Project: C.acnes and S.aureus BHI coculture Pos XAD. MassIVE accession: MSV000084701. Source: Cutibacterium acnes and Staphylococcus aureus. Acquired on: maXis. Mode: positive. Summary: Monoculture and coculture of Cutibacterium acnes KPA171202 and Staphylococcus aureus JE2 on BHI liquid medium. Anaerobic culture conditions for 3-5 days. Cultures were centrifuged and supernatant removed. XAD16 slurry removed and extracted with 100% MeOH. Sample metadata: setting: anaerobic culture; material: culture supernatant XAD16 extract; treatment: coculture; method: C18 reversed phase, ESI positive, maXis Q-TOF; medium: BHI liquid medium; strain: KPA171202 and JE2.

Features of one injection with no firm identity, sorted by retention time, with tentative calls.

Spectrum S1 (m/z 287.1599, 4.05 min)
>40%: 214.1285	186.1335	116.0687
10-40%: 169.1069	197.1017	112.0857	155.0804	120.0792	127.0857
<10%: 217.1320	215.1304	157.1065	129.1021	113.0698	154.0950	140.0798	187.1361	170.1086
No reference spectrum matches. Formula: undetermined. Low-mass fragments fit 169.1069 C7H13N4O+, 157.1065 C6H13N4O+, 155.0804 C7H11N2O2+, 127.0857 C6H11N2O+, 120.0792 C8H10N+, 112.0857 C5H10N3+.

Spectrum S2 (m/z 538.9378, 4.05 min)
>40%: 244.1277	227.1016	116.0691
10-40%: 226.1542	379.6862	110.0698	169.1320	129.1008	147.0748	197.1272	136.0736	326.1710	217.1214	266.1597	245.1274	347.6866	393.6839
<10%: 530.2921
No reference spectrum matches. Formula: undetermined. Low-mass fragments fit 169.1320 C9H17N2O+, 147.0748 C5H11N2O3+, 116.0691 C5H10NO2+, 110.0698 C5H8N3+.

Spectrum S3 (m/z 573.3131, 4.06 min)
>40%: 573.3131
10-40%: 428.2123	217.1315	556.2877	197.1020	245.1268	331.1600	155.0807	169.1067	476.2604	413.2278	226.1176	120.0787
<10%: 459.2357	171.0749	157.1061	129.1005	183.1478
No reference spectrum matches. Formula: undetermined. Low-mass fragments fit 171.0749 C7H11N2O3+, 169.1067 C7H13N4O+, 155.0807 C7H11N2O2+.

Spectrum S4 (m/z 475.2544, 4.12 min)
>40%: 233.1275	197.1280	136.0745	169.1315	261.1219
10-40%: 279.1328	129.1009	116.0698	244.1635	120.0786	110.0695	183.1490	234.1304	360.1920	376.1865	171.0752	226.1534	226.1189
Ion C24H35N4O6+, likely [M+H]+ of C24H34N4O6; structure open. Class: Polypeptides.
Structure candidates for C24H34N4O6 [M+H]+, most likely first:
CC(C)C(N)C(=O)N1CCCC1C(=O)NC(Cc1ccc(O)cc1)C(=O)N1CCCC1C(=O)O (in silico) (19%)
not listed (81%)
Assigned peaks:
110.0695 C5H8N3+
116.0698 C5H10NO2+
129.1009 C6H13N2O+
136.0745 C8H10NO+
169.1315 C9H17N2O+
171.0752 C7H11N2O3+
226.1534 C11H20N3O2+
244.1635 C11H22N3O3+
261.1219 C14H17N2O3+
279.1328 C14H19N2O4+
360.1920 C22H24N4O+•
376.1865 C22H24N4O2+•

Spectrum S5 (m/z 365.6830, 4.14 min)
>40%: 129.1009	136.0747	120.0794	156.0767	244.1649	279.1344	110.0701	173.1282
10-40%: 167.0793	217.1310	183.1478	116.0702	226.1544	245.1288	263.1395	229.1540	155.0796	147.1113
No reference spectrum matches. Formula: undetermined. Low-mass fragments fit 147.1113 C6H15N2O2+, 136.0747 C8H10NO+, 129.1009 C6H13N2O+, 120.0794 C8H10N+, 116.0702 C5H10NO2+, 110.0701 C5H8N3+.

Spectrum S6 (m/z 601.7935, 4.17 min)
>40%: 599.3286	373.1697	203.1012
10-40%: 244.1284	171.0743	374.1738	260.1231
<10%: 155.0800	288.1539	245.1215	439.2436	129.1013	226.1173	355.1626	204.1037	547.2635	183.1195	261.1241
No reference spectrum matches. Formula: undetermined. Low-mass fragments fit 171.0743 C7H11N2O3+, 155.0800 C7H11N2O2+, 129.1013 C6H13N2O+.

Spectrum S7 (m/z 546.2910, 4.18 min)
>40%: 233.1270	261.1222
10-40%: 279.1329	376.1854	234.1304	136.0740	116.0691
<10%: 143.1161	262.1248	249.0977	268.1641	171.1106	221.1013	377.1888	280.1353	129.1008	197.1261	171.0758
[M+H]+ of C27H39N5O7; a weak lead is CC(N)C(=O)NC(C(=O)N1CCCC1C(=O)NC(Cc1ccc(O)cc1)C(=O)N1CCCC1C(=O)O)C(C)C or something close to it. Class: Polypeptides.
Structure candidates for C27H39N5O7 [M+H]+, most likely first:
CC(N)C(=O)NC(C(=O)N1CCCC1C(=O)NC(Cc1ccc(O)cc1)C(=O)N1CCCC1C(=O)O)C(C)C (64%)
not listed (36%)
Assigned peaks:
116.0691 C5H10NO2+
136.0740 C8H10NO+
143.1161 C7H15N2O+
171.1106 C8H15N2O2+
221.1013 C10H13N4O2+
233.1270 C13H17N2O2+
261.1222 C14H17N2O3+
268.1641 C13H22N3O3+
376.1854 C21H28O6+•

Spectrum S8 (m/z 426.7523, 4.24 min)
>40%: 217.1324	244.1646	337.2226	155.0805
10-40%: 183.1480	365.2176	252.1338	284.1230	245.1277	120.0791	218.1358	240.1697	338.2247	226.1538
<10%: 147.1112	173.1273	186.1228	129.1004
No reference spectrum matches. Formula: undetermined. Low-mass fragments fit 173.1273 C8H17N2O2+, 155.0805 C7H11N2O2+, 147.1112 C6H15N2O2+, 120.0791 C8H10N+.

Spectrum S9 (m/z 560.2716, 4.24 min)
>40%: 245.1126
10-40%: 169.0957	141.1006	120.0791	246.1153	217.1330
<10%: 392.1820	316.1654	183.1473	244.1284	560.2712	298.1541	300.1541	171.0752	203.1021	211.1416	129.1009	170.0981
Composition C27H38N5O8+; not identified further.

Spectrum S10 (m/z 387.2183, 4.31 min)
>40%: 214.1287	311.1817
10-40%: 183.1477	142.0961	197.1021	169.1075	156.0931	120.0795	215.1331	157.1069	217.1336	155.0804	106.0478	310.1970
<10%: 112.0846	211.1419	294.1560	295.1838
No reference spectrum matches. Formula: undetermined. Low-mass fragments fit 157.1069 C6H13N4O+, 155.0804 C7H11N2O2+, 142.0961 C6H12N3O+, 120.0795 C8H10N+.

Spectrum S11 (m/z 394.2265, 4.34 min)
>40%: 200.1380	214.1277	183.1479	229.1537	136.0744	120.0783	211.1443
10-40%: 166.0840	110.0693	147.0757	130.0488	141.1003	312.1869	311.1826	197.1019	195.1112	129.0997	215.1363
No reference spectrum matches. Formula: undetermined. Low-mass fragments fit 136.0744 C8H10NO+, 130.0488 C5H8NO3+.

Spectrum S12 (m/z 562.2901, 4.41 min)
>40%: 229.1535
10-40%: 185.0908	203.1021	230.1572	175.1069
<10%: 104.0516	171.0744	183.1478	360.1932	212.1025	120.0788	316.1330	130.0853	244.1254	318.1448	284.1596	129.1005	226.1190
Ion C24H44N5O8S+, likely [M+H]+ of C24H43N5O8S; structure open.
Assigned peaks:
104.0516 C4H10NS+
171.0744 C7H11N2O3+
175.1069 C7H15N2O3+
183.1478 C10H19N2O+
185.0908 C8H13N2O3+
229.1535 C11H21N2O3+

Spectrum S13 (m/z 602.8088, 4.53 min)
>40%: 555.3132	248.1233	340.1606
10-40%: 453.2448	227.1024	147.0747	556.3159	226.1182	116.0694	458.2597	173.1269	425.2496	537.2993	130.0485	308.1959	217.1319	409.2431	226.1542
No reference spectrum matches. Formula: undetermined. Low-mass fragments fit 173.1269 C8H17N2O2+, 147.0747 C5H11N2O3+, 130.0485 C5H8NO3+, 116.0694 C5H10NO2+.

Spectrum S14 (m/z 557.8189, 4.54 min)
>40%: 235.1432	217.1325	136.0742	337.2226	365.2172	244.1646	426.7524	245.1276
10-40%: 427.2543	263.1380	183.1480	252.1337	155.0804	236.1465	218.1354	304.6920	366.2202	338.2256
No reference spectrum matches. Formula: undetermined. Low-mass fragments fit 155.0804 C7H11N2O2+.

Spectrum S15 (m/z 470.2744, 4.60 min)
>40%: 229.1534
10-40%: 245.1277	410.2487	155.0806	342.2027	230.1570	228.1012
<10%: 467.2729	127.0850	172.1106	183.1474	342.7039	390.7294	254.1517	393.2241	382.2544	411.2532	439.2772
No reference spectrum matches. Formula: undetermined. Low-mass fragments fit 172.1106 C12H14N+, 155.0806 C7H11N2O2+.

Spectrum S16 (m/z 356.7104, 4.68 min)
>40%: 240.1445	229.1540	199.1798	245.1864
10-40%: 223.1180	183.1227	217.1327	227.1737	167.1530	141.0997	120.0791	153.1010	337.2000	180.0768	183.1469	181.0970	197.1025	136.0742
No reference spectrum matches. Formula: undetermined. Low-mass fragments fit 153.1010 C8H13N2O+, 136.0742 C8H10NO+, 120.0791 C8H10N+.

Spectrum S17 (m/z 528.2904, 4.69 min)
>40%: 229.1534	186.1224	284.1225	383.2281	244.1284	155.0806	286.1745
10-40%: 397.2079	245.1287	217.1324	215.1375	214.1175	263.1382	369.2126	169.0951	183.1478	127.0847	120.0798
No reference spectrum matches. Formula: undetermined. Low-mass fragments fit 155.0806 C7H11N2O2+, 120.0798 C8H10N+.

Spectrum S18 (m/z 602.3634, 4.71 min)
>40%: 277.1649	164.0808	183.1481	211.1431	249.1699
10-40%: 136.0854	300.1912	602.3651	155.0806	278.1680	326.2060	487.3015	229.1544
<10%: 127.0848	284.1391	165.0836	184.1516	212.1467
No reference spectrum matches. Formula: undetermined. Low-mass fragments fit 155.0806 C7H11N2O2+, 136.0854 C7H10N3+.

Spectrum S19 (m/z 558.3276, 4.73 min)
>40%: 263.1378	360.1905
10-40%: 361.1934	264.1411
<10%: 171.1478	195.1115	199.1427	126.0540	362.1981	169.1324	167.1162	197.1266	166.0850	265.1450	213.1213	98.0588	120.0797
[M+H]+ of C29H43N5O6; probably CC(C)C(N)C(=O)NC(C(=O)N1CCCC1C(=O)N1CCCC1C(=O)NC(Cc1ccccc1)C(=O)O)C(C)C or a near isomer. Class: Polypeptides.
Structure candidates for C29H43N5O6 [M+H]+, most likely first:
CC(C)C(N)C(=O)NC(C(=O)N1CCCC1C(=O)N1CCCC1C(=O)NC(Cc1ccccc1)C(=O)O)C(C)C (78%)
not listed (22%)
Assigned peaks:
171.1478 C9H19N2O+
195.1115 C10H15N2O2+
199.1427 C10H19N2O2+
263.1378 C14H19N2O3+
360.1905 C21H28O5+•

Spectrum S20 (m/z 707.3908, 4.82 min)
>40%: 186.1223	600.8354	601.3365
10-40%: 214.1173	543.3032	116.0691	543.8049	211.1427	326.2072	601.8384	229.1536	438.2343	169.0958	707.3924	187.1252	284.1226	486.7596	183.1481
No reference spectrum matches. Formula: undetermined. Low-mass fragments fit 169.0958 C8H13N2O2+, 116.0691 C5H10NO2+.

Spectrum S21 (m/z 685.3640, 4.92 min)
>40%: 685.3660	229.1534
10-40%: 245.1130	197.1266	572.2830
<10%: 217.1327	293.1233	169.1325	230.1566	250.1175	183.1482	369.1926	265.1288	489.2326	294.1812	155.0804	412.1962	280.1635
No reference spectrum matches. Formula: undetermined. Low-mass fragments fit 169.1325 C9H17N2O+, 155.0804 C7H11N2O2+.

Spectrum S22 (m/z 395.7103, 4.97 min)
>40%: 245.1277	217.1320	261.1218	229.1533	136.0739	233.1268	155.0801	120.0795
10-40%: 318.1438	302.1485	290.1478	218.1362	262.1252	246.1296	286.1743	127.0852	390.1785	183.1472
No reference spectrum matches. Formula: undetermined. Low-mass fragments fit 155.0801 C7H11N2O2+, 120.0795 C8H10N+.

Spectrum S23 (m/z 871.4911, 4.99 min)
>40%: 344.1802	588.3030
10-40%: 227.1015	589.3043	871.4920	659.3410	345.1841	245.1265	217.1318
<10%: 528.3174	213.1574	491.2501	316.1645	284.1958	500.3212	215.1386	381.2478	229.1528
Ion C43H67N8O11+, likely [M+H]+ of C43H66N8O11; structure open.
Assigned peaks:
213.1574 C11H21N2O2+
217.1318 C13H17N2O+
229.1528 C11H21N2O3+
245.1265 C14H17N2O2+
344.1802 C16H22N7O2+
491.2501 C29H35N2O5+
871.4920 C43H67N8O11+ (precursor)

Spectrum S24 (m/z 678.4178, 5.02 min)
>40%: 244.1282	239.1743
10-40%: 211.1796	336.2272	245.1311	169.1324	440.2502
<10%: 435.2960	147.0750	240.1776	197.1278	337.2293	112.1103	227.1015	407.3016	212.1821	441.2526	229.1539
Ion formula probably C33H56N7O8+.
Assigned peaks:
112.1103 C7H14N+
147.0750 C5H11N2O3+
169.1324 C9H17N2O+
211.1796 C12H23N2O+
239.1743 C13H23N2O2+
244.1282 C11H14N7+
435.2960 C28H39N2O2+
440.2502 C25H34N3O4+

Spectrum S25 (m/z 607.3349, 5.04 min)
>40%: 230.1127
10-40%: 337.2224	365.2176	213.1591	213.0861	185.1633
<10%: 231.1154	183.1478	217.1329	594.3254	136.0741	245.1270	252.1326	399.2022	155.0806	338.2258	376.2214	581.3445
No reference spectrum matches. Formula candidates: C35H47N2O7+ (87% of fragment height). Low-mass fragments fit 155.0806 C7H11N2O2+.
